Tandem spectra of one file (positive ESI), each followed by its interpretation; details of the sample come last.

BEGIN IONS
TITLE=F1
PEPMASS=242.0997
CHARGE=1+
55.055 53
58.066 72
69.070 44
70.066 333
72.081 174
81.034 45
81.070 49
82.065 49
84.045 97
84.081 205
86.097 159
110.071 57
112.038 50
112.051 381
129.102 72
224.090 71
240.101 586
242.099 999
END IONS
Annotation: Tentative composition C9H17NNaO5+. Estimated probability 0.71. Retention 33 s.
Peaks:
242.099 C9H17NNaO5+ (precursor)
224.090 C9H15NNaO4+ (H2O lost)
86.097 C5H12N+
84.081 C5H10N+
84.045 C4H6NO+
82.065 C5H8N+
81.070 C6H9+
81.034 C5H5O+
72.081 C4H10N+
70.066 C4H8N+
69.070 C5H9+
58.066 C3H8N+
55.055 C4H7+
Candidates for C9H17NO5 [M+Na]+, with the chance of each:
pantothenic acid, CC(C)(CO)C(O)C(=O)NCCC(=O)O, p=0.17
something else, p=0.83

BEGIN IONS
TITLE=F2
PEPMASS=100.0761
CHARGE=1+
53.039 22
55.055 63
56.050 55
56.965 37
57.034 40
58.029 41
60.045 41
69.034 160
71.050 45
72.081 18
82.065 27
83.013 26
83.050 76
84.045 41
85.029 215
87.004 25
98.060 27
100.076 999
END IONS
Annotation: Composition C5H10NO+; not identified further. Estimated probability 0.92. Retention 32 s.
Peaks:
100.076 C5H10NO+ (precursor)
84.045 C4H6NO+ (CH4 lost)
83.050 C5H7O+ (NH3 lost)
82.065 C5H8N+ (H2O lost)
72.081 C4H10N+ (CO lost)
71.050 C4H7O+ (CH3N lost)
69.034 C4H5O+ (CH5N lost)
60.045 C2H6NO+ (C3H4 lost)
58.029 C2H4NO+ (C3H6 lost)
57.034 C3H5O+ (C2H5N lost)
56.050 C3H6N+ (C2H4O lost)
55.055 C4H7+ (CH3NO lost)
53.039 C4H5+ (CH5NO lost)

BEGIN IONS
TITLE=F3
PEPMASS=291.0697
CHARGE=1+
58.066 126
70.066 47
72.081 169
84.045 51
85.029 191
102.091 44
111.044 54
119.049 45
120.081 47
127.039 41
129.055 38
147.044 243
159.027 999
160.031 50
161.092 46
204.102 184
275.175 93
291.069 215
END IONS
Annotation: [M+Na]+ of C10H12N4O5; best candidate, uncertain: Inosine, O=c1nc[nH]c2c1ncn2C1OC(CO)C(O)C1O. Estimated probability 0.52. Retention 29 s.
Peaks:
291.069 C10H12N4NaO5+ (precursor)
159.027 C5H4N4NaO+
127.039 C6H7O3+
120.081 C8H10N+
119.049 C8H7O+
111.044 C6H7O2+
85.029 C4H5O2+
84.045 C4H6NO+
72.081 C4H10N+
70.066 C4H8N+
58.066 C3H8N+
Candidates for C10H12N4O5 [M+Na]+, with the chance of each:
Inosine, O=c1nc[nH]c2c1ncn2C1OC(CO)C(O)C1O, p=0.52
O=C1N=CN=C2C1C=NN2C1OC(CO)C(O)C1O, p=0.03
something else, p=0.45

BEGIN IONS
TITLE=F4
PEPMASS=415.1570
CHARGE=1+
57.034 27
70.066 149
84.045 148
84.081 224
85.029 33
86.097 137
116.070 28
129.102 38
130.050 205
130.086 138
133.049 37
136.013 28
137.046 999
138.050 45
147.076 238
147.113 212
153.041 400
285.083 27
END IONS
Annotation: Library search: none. Formula candidates: C15H23N6O8+ 0.29. Low-mass fragments fit 147.113 C6H15N2O2+, 147.076 C5H11N2O3+, 130.050 C5H8NO3+, 86.097 C5H12N+, 84.081 C5H10N+, 84.045 C4H6NO+, 70.066 C4H8N+. Often a marker: 84.081 (lysine or pipecolate immonium); isomers are possible. Retention 28 s.

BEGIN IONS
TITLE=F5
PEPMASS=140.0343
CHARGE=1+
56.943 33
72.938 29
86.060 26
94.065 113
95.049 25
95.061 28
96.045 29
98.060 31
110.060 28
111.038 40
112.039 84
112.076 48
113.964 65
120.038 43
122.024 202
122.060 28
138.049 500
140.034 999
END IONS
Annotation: Tentative composition C6H6NO3+. This spectrum alone may not be enough to confirm it. Retention 30 s.

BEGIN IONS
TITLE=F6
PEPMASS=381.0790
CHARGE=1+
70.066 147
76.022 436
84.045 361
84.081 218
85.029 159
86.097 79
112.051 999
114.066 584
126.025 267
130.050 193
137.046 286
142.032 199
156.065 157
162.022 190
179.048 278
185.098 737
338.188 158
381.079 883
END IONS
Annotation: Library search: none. Formula candidates: C14H17N6O3S2+ 0.13. Low-mass fragments fit 130.050 C5H8NO3+, 114.066 C4H8N3O+, 112.051 C4H6N3O+, 86.097 C5H12N+, 85.029 C4H5O2+, 84.081 C5H10N+, 84.045 C4H6NO+, 70.066 C4H8N+. Often a marker: 84.081 (lysine or pipecolate immonium), 84.045 (glutamate or glutamine fragment); isomers are possible. Retention 25 s.

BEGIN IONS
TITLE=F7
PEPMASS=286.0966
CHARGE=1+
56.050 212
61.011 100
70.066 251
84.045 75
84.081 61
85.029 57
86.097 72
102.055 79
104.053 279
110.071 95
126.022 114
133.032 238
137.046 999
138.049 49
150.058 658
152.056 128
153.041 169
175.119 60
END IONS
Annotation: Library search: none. Formula candidates: C10H16N5O3S+ 0.40. Low-mass fragments fit 110.071 C5H8N3+, 102.055 C4H8NO2+, 86.097 C5H12N+, 85.029 C4H5O2+, 84.081 C5H10N+, 84.045 C4H6NO+, 70.066 C4H8N+, 56.050 C3H6N+. Often a marker: 70.066 (proline immonium); isomers are possible. Retention 23 s.

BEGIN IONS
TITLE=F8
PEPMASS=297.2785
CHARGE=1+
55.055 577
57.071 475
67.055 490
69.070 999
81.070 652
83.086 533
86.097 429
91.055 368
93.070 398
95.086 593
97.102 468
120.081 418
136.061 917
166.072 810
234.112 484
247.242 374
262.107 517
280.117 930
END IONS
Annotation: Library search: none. No formula scored well. Low-mass fragments fit 97.102 C7H13+, 95.086 C7H11+, 93.070 C7H9+, 91.055 C7H7+, 86.097 C5H12N+, 83.086 C6H11+, 81.070 C6H9+, 69.070 C5H9+, 67.055 C5H7+, 57.071 C4H9+, 55.055 C4H7+. Often a marker: 91.055 (benzyl or tropylium), 86.097 (leucine or isoleucine immonium); isomers are possible. Retention 28 s.

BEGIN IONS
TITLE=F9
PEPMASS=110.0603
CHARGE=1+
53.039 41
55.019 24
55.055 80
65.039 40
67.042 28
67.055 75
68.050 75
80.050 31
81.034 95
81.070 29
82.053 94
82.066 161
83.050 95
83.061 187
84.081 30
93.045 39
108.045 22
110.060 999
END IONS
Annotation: Composition C6H8NO+; not identified further. This scan alone may not settle the call. Estimated probability 0.96. Retention 28 s.
Peaks:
110.060 C6H8NO+ (precursor)
83.050 C5H7O+ (HCN lost)
82.066 C5H8N+ (CO lost)
81.034 C5H5O+ (CH3N lost)
80.050 C5H6N+ (CH2O lost)
68.050 C4H6N+ (C2H2O lost)
67.055 C5H7+ (HNCO lost)
65.039 C5H5+ (CH3NO lost)
55.055 C4H7+ (C2HNO lost)
55.019 C3H3O+ (C3H5N lost)
53.039 C4H5+ (C2H3NO lost)

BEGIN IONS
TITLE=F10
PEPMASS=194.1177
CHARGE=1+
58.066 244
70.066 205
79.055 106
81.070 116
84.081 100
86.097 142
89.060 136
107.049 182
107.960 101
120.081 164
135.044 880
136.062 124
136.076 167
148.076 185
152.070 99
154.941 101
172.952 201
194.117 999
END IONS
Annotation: Ion C11H16NO2+, likely [M+H]+ of C11H15NO2; structure open. Estimated probability 0.85. Retention 30 s.
Peaks:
194.117 C11H16NO2+ (precursor)
152.070 C8H10NO2+ (C3H6 lost)
148.076 C9H10NO+ (C2H6O lost)
136.076 C8H10NO+ (C3H6O lost)
135.044 C8H7O2+ (C3H9N lost)
120.081 C8H10N+ (C3H6O2 lost)
107.049 C7H7O+ (C4H9NO lost)
86.097 C5H12N+
84.081 C5H10N+
81.070 C6H9+
79.055 C6H7+
70.066 C4H8N+
58.066 C3H8N+
Candidates, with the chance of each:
isoproterenol, CC(C)NCC(O)c1ccc(O)c(O)c1 as [M+H-H2O]+, p=0.15
2-phenyl-2-(propan-2-ylamino)acetic acid, CC(C)NC(C(=O)O)c1ccccc1 as [M+H]+, p=0.03
something else, p=0.82

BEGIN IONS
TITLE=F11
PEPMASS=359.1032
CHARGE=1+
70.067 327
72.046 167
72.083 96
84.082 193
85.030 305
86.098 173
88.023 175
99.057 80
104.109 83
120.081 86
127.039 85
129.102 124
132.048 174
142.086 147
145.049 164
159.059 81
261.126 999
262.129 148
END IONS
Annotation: [M+H]+ of C11H23N2O7PS; best candidate, uncertain: Phosphopantetheine, CC(C)(COP(=O)(O)O)C(O)C(=O)NCCC(=O)NCCS. Likely class: Organic phosphoric acids and derivatives. Estimated probability 0.65. Retention 31 s.
Peaks:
261.126 C11H21N2O3S+ (H3PO4 lost)
159.059 C6H11N2OS+
145.049 C6H9O4+
142.086 C7H12NO2+
132.048 C5H10NOS+
129.102 C6H13N2O+
127.039 C6H7O3+
120.081 C8H10N+
Candidates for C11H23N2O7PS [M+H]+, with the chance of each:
Phosphopantetheine, CC(C)(COP(=O)(O)O)C(O)C(=O)NCCC(=O)NCCS, p=0.65
4'-Phosphopantetheine, CC(C)(COO[PH](=O)O)C(O)C(=O)NCCC(=O)NCCS, p=0.05
something else, p=0.30

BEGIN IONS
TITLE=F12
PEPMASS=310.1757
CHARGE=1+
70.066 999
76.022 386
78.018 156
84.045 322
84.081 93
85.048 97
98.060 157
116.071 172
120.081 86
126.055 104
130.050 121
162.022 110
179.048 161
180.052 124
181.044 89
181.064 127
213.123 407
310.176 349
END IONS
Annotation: [M+H]+ of C15H23N3O4; probably Pro-Pro-Pro, O=C(O)C1CCCN1C(=O)C1CCCN1C(=O)C1CCCN1 or a near isomer. Estimated probability 0.71. Retention 31 s.
Peaks:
310.176 C15H24N3O4+ (precursor)
213.123 C10H17N2O3+ (C5H7NO lost)
130.050 C5H8NO3+
126.055 C6H8NO2+
120.081 C8H10N+
116.071 C5H10NO2+
98.060 C5H8NO+
84.081 C5H10N+
84.045 C4H6NO+
78.018 CH4NO3+
70.066 C4H8N+
Candidates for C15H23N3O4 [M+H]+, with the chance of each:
Pro-Pro-Pro, O=C(O)C1CCCN1C(=O)C1CCCN1C(=O)C1CCCN1, p=0.71
something else, p=0.29

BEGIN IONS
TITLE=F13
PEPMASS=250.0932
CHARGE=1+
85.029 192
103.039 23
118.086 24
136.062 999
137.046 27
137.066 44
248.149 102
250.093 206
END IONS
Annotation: Ion C10H12N5O3+, likely [M+H]+ of C10H11N5O3; structure open. This scan alone may not settle the call. Estimated probability 0.79. Retention 29 s.
Peaks:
250.093 C10H12N5O3+ (precursor)
136.062 C5H6N5+
85.029 C4H5O2+

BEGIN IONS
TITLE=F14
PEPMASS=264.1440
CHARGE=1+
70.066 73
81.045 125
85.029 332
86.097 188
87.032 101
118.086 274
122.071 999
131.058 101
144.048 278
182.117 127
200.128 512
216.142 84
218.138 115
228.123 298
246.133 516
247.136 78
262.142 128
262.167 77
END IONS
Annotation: Tentative composition C11H22NO6+. Estimated probability 0.69. Retention 26 s.
Peaks:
246.133 C11H20NO5+ (H2O lost)
228.123 C11H18NO4+ (2 H2O lost)
218.138 C10H20NO4+ (CH2O2 lost)
200.128 C10H18NO3+ (CH2O2 + H2O lost)
182.117 C10H16NO2+ (CH6O4 lost)
118.086 C5H12NO2+
86.097 C5H12N+
85.029 C4H5O2+
70.066 C4H8N+

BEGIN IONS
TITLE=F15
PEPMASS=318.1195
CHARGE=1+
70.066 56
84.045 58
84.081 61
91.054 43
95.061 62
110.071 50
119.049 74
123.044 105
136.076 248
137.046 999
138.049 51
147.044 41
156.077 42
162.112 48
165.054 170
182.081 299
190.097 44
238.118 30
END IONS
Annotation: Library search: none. Formula candidates: C14H16N5O4+ 0.40. Low-mass fragments fit 95.061 C5H7N2+, 84.081 C5H10N+, 84.045 C4H6NO+, 70.066 C4H8N+. Retention 22 s.

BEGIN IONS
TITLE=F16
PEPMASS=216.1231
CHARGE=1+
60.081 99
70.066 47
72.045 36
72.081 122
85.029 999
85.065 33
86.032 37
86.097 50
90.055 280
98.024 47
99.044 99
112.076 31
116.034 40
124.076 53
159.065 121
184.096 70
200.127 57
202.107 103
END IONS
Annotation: Ion C10H18NO4+, likely [M+H]+ of C10H17NO4; structure open. Estimated probability 0.75. Retention 29 s.
Peaks:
202.107 C9H16NO4+ (CH2 lost)
184.096 C9H14NO3+ (CH4O lost)
159.065 C7H11O4+ (C3H7N lost)
124.076 C7H10NO+ (C3H8O3 lost)
116.034 C4H6NO3+
99.044 C5H7O2+
98.024 C4H4NO2+
90.055 C3H8NO2+
86.097 C5H12N+
85.029 C4H5O2+
72.081 C4H10N+
70.066 C4H8N+
60.081 C3H10N+

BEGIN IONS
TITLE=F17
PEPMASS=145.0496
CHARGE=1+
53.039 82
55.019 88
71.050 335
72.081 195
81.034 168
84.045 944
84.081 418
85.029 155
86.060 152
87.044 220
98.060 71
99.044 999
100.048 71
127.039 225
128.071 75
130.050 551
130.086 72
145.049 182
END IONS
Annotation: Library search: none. No formula scored well. Precursor loses H2O to 127.039, CH2O2 to 99.044, CH2O2 + H2O to 81.034, C2H2O3 to 71.050. Low-mass fragments fit 99.044 C5H7O2+, 87.044 C4H7O2+, 85.029 C4H5O2+, 84.045 C4H6NO+, 81.034 C5H5O+, 71.050 C4H7O+, 55.019 C3H3O+, 53.039 C4H5+. Often a marker: 84.045 (glutamate or glutamine fragment); isomers are possible. Retention 25 s.

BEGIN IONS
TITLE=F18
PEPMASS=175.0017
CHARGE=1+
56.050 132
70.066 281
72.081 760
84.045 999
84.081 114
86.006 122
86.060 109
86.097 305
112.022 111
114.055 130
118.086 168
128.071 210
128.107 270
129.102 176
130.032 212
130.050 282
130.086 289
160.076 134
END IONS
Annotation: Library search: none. No formula scored well. Retention 28 s.

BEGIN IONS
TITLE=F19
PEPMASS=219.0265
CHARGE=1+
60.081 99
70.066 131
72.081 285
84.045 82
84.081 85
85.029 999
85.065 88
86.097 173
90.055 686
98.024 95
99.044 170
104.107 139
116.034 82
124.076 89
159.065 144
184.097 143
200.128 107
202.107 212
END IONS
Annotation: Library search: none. No formula scored well. Low-mass fragments fit 116.034 C4H6NO3+, 99.044 C5H7O2+, 98.024 C4H4NO2+, 90.055 C3H8NO2+, 85.029 C4H5O2+, 84.045 C4H6NO+, 70.066 C4H8N+. Often a marker: 85.029 (the acylcarnitine marker); isomers are possible. Retention 26 s.

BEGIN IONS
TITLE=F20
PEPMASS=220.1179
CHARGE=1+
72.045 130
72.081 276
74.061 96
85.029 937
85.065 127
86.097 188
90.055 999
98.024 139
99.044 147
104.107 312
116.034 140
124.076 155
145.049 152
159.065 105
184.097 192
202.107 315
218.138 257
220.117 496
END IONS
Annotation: [M+H]+ of C9H17NO5; best candidate, uncertain: pantothenic acid, CC(C)(CO)C(O)C(=O)NCCC(=O)O. Estimated probability 0.64. Retention 26 s.
Peaks:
220.117 C9H18NO5+ (precursor)
202.107 C9H16NO4+ (H2O lost)
184.097 C9H14NO3+ (2 H2O lost)
159.065 C7H11O4+ (C2H7NO lost)
145.049 C6H9O4+ (C3H9NO lost)
124.076 C7H10NO+ (C2H8O4 lost)
116.034 C4H6NO3+
104.107 C5H14NO+
99.044 C5H7O2+
98.024 C4H4NO2+
90.055 C3H8NO2+
86.097 C5H12N+
85.065 C5H9O+
85.029 C4H5O2+
74.061 C3H8NO+
72.081 C4H10N+
72.045 C3H6NO+
Candidates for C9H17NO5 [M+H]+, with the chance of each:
pantothenic acid, CC(C)(CO)C(O)C(=O)NCCC(=O)O, p=0.64
CC(C)(CO)C(O)C(=O)OCCC(N)=O, p=0.08
3-[(2,4-dihydroxy-4-methylpentanoyl)amino]propanoic acid, CC(C)(O)CC(O)C(=O)NCCC(=O)O, p=0.06
3-[(3,5-dihydroxy-3-methylpentanoyl)amino]propanoic acid, CC(O)(CCO)CC(=O)NCCC(=O)O, p=0.03
something else, p=0.19

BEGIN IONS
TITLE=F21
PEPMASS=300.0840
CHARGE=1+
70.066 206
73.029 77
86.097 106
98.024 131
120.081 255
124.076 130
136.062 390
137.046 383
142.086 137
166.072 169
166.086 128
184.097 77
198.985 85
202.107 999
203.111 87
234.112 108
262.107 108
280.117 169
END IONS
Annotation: Likely Phosphopantothenic acid, CC(C)(COP(=O)(O)O)C(O)C(=O)NCCC(=O)O (C9H18NO8P, [M+H]+). Likely class: Carboxylic acids and derivatives. Estimated probability 0.72. Retention 30 s.
Peaks:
202.107 C9H16NO4+ from *CC(C)(C)C(O)C(=O)NCCC(=O)O
166.072 C5H12NO5+
142.086 C7H12NO2+
137.046 C4H9O5+
136.062 C4H10NO4+
124.076 C7H10NO+
120.081 C8H10N+
98.024 C4H4NO2+
86.097 C5H12N+
73.029 C3H5O2+
70.066 C4H8N+
Candidates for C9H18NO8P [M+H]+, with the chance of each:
Phosphopantothenic acid, CC(C)(COP(=O)(O)O)C(O)C(=O)NCCC(=O)O, p=0.72
CC(C)(CO)C(O)C(=O)NCCC(=O)OP(=O)(O)O, p=0.04
something else, p=0.24

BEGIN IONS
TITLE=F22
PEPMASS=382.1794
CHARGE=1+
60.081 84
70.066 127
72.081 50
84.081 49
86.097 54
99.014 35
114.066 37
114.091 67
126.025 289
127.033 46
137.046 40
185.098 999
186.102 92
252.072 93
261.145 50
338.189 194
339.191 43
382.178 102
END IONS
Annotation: Likely metal adduct ion. Estimated probability 0.53. Retention 33 s.

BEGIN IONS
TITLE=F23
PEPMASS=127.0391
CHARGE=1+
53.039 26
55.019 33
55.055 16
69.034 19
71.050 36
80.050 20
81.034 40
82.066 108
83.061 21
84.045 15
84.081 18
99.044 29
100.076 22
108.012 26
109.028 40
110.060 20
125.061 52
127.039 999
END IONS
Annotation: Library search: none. No formula scored well. Precursor loses H2O to 109.028, CO to 99.044, CH2O2 to 81.034, C2H2O3 to 53.039. Low-mass fragments fit 99.044 C5H7O2+, 81.034 C5H5O+, 71.050 C4H7O+, 69.034 C4H5O+, 55.055 C4H7+, 55.019 C3H3O+, 53.039 C4H5+. Retention 22 s.

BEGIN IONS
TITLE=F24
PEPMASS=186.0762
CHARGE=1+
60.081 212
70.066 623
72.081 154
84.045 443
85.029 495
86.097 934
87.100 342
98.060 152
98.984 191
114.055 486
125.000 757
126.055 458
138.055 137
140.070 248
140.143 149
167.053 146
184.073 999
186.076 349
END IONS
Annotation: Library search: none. No formula scored well. Precursor loses CH2O2 to 140.070, C2H4O2 to 126.055. Low-mass fragments fit 114.055 C5H8NO2+, 98.060 C5H8NO+, 85.029 C4H5O2+, 84.045 C4H6NO+, 72.081 C4H10N+, 70.066 C4H8N+, 60.081 C3H10N+. Often a marker: 85.029 (the acylcarnitine marker), 84.045 (glutamate or glutamine fragment), 70.066 (proline immonium); isomers are possible. Retention 28 s.

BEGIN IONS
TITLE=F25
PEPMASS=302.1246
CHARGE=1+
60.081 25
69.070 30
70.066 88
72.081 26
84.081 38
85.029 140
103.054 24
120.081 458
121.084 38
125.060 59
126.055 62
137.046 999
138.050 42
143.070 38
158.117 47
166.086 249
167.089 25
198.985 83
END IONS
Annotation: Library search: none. Formula candidates: C14H24NO2S2+ 0.10. Low-mass fragments fit 120.081 C8H10N+, 85.029 C4H5O2+, 70.066 C4H8N+. Often a marker: 120.081 (phenylalanine immonium); isomers are possible. Retention 24 s.

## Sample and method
Species: Mus musculus
MS platform: Q Exactive Plus
Study design: Mice infected with Trypanosoma cruzi were treated with carnitine, benznidazole or vehicle, and compared with uninfected mice. Liver and oesophagus metabolomes were profiled at day 17 after infection to test how carnitine supplementation alters infection-induced metabolic changes.
Sample metadata: method: C8 column, positive mode, Q Exactive Plus; strain: C3H/HeJ; health: healthy; treatment: uninfected, no treatment; material: liver; time: 17 days after infection
Project: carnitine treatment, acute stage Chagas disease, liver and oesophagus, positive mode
